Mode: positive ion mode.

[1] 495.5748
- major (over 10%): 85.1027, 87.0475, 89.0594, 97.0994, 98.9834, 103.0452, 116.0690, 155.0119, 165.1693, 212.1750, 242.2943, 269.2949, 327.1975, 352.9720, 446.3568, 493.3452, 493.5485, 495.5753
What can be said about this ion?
By mass alone: 89.0594 C4H9O2+. No formula scored well. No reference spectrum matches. Eluted at 8.3 min.

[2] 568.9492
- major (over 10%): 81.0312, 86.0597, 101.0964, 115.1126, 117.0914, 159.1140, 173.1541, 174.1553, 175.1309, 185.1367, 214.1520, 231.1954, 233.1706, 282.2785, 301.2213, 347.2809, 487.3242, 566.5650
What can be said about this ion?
By mass alone: 173.1541 C10H21O2+, 117.0914 C6H13O2+, 101.0964 C6H13O+, 86.0597 C4H8NO+. No formula scored well. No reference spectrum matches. Eluted at 8.6 min.

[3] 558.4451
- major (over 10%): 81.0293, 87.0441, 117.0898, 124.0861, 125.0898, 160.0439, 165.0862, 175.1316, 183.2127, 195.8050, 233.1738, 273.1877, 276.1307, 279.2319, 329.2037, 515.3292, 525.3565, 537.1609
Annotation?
By mass alone: 124.0861 C6H10N3+, 87.0441 C4H7O2+. No formula scored well. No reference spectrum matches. Eluted at 9.0 min.

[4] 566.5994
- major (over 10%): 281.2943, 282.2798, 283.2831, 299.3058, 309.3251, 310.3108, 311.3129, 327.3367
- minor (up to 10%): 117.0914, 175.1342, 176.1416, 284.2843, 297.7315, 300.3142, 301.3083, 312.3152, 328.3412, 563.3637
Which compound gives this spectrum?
Candidate ion formulas, none certain: C36H76N3O+, score 0.10. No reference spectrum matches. Eluted at 9.2 min.

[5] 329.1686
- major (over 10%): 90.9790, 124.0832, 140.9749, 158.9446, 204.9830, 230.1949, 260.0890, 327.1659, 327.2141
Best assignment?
Tentative composition C19H25N2OS+. Eluted at 10.2 min.

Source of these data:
Organism or sample type: Homo sapiens
Instrument: maXis impact HD
Sample: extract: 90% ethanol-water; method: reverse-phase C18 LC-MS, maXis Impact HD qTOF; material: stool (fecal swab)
Project: American Gut Phase 1 - Metabolomics
Accession: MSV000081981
